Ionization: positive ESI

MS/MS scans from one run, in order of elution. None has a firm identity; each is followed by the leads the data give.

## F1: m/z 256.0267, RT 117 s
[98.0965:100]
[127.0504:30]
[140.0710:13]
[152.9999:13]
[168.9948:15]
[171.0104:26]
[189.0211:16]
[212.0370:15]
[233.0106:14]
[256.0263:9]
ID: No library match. Formula: undetermined. Mass differences fit CO2 to 212.0370.

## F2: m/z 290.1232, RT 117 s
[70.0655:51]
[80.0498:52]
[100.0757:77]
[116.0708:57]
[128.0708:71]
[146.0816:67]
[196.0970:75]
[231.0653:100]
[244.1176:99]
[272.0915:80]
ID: Ion formula C12H20NO7+; adduct and structure open. (p = 1.00).
Peak formulas, by exact mass: m/z 70.0655 C4H8N+; m/z 80.0498 C5H6N+; m/z 100.0757 C5H10NO+; m/z 116.0708 C5H10NO2+; m/z 128.0708 C6H10NO2+; m/z 146.0816 C6H12NO3+; m/z 196.0970 C10H14NO3+; m/z 244.1176 C11H18NO5+

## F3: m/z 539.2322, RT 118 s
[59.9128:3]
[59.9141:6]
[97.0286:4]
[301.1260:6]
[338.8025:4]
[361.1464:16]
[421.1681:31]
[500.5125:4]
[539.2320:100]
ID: Ion formula probably C21H40NaO14+. (p = 0.60).
Peak formulas, by exact mass: m/z 97.0286 C5H5O2+; m/z 301.1260 C12H22NaO7+; m/z 361.1464 C14H26NaO9+; m/z 421.1681 C16H30NaO11+; m/z 539.2320 C21H40NaO14+ precursor

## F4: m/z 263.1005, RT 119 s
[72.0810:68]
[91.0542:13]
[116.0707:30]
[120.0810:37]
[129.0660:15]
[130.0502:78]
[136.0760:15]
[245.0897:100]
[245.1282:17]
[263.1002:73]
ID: Ion formula probably C11H16N2NaO4+. This ion alone may not settle the call. (p = 0.83).
Peak formulas, by exact mass: m/z 72.0810 C4H10N+; m/z 91.0542 C7H7+; m/z 116.0707 C5H10NO2+; m/z 120.0810 C8H10N+; m/z 129.0660 C5H9N2O2+; m/z 130.0502 C5H8NO3+; m/z 136.0760 C8H10NO+; m/z 245.0897 C11H14N2NaO3+; m/z 263.1002 C11H16N2NaO4+ precursor

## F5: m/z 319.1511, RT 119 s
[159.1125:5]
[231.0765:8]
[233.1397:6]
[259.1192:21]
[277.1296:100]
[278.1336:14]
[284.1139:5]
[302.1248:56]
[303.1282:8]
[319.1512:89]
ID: Ion formula probably C14H19N6O3+. (p = 0.77).
Peak formulas, by exact mass: m/z 159.1125 C7H15N2O2+; m/z 231.0765 C12H11N2O3+; m/z 233.1397 C12H17N4O+; m/z 259.1192 C13H15N4O2+; m/z 277.1296 C13H17N4O3+; m/z 284.1139 C14H14N5O2+; m/z 302.1248 C14H16N5O3+; m/z 319.1512 C14H19N6O3+ precursor

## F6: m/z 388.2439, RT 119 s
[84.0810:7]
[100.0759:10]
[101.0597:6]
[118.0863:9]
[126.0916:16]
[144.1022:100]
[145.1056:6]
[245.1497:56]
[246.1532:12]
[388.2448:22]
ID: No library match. Tentative formulas, best first: C18H34N3O6+ (72% of fragment height). Low-mass fragments fit 144.1022 C7H14NO2+, 126.0916 C7H12NO+, 118.0863 C5H12NO2+, 101.0597 C5H9O2+, 100.0759 C5H10NO+, 84.0810 C5H10N+.

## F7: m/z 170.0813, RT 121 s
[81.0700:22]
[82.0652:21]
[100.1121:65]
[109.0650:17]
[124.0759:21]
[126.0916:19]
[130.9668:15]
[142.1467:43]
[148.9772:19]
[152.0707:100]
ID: Ion C8H12NO3+, likely [M+H]+ of C8H11NO3; structure open. (p = 0.74).
Peak formulas, by exact mass: m/z 81.0700 C6H9+; m/z 82.0652 C5H8N+; m/z 109.0650 C7H9O+; m/z 124.0759 C7H10NO+; m/z 126.0916 C7H12NO+; m/z 152.0707 C8H10NO2+

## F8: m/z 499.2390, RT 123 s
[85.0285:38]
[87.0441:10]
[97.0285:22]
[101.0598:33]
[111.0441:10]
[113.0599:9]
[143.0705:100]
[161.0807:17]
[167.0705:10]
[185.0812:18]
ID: Ion C21H39O13+, likely [M+H]+ of C21H38O13; structure open. (p = 0.85).
Peak formulas, by exact mass: m/z 85.0285 C4H5O2+; m/z 87.0441 C4H7O2+; m/z 97.0285 C5H5O2+; m/z 101.0598 C5H9O2+; m/z 111.0441 C6H7O2+; m/z 113.0599 C6H9O2+; m/z 143.0705 C7H11O3+; m/z 161.0807 C7H13O4+; m/z 167.0705 C9H11O3+; m/z 185.0812 C9H13O4+

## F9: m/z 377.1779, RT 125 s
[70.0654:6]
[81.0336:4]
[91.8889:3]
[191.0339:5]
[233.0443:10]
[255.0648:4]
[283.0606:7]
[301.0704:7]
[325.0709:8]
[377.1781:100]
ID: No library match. Formula: undetermined. Low-mass fragments fit 81.0336 C5H5O+, 70.0654 C4H8N+. Commonly read as 70.0654 (proline immonium), though other structures fit.

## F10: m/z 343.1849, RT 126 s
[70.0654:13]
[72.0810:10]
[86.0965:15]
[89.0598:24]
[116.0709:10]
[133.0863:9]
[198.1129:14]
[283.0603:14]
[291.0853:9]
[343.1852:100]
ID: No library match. Formula: undetermined. Low-mass fragments fit 133.0863 C6H13O3+, 116.0709 C5H10NO2+, 89.0598 C4H9O2+, 86.0965 C5H12N+, 72.0810 C4H10N+, 70.0654 C4H8N+. Commonly read as 133.0863 (polyethylene glycol unit), 89.0598 (polyethylene glycol unit), 86.0965 (leucine or isoleucine immonium), though other structures fit.

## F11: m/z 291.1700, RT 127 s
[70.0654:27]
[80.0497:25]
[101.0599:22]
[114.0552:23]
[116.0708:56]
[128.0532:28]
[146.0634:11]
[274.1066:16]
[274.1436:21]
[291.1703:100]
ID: Ion C16H23N2O3+, likely [M]+ of C16H23N2O3; structure open. Likely class: Carboxylic acids and derivatives. (p = 0.79).
Chance of each structure for C16H23N2O3 [M]+: O=C(O)C1CCCN1C(=O)CCCCC[n+]1ccccc1 (in silico) 0.22; something else 0.78
Peak formulas, by exact mass: m/z 70.0654 C4H8N+; m/z 80.0497 C5H6N+; m/z 101.0599 C5H9O2+; m/z 114.0552 C5H8NO2+; m/z 116.0708 C5H10NO2+; m/z 274.1436 C16H20NO3+; m/z 291.1703 C16H23N2O3+ precursor

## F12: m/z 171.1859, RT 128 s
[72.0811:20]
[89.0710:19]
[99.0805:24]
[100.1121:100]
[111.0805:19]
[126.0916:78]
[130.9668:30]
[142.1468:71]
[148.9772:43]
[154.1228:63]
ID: Ion C10H23N2+, likely [M+H]+ of C10H22N2; structure open. Much of the strong signal is not assigned to this ion.

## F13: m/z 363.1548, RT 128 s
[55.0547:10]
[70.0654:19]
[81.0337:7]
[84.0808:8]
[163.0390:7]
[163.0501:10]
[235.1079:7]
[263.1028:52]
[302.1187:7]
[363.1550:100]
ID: Ion formula probably C18H23N2O6+. (p = 0.66).
Chance of each structure for C18H22N2O6 [M+H]+: CC(C)(C)OC(=O)NC(Cc1ccccc1)C(=O)ON1C(=O)CCC1=O 0.38; something else 0.62
Peak formulas, by exact mass: m/z 55.0547 C4H7+; m/z 70.0654 C4H8N+; m/z 81.0337 C5H5O+; m/z 84.0808 C5H10N+; m/z 163.0390 C9H7O3+; m/z 163.0501 C8H7N2O2+; m/z 235.1079 C12H15N2O3+; m/z 263.1028 C13H15N2O4+; m/z 363.1550 C18H23N2O6+ precursor

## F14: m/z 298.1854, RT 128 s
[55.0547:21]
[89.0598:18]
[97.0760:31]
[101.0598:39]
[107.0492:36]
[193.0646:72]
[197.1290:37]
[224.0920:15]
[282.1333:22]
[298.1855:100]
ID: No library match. Formula: undetermined. Low-mass fragments fit 107.0492 C7H7O+, 101.0598 C5H9O2+, 97.0760 C5H9N2+, 89.0598 C4H9O2+, 55.0547 C4H7+. Commonly read as 89.0598 (polyethylene glycol unit), though other structures fit.

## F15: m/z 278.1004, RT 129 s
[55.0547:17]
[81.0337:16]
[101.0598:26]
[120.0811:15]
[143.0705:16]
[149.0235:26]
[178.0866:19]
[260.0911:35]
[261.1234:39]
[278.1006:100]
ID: Ion formula probably C12H17NNaO5+. This ion alone may not settle the call. (p = 0.79).
Peak formulas, by exact mass: m/z 55.0547 C4H7+; m/z 81.0337 C5H5O+; m/z 101.0598 C5H9O2+; m/z 120.0811 C8H10N+; m/z 143.0705 C7H11O3+; m/z 149.0235 C8H5O3+; m/z 178.0866 C10H12NO2+; m/z 278.1006 C12H17NNaO5+ precursor
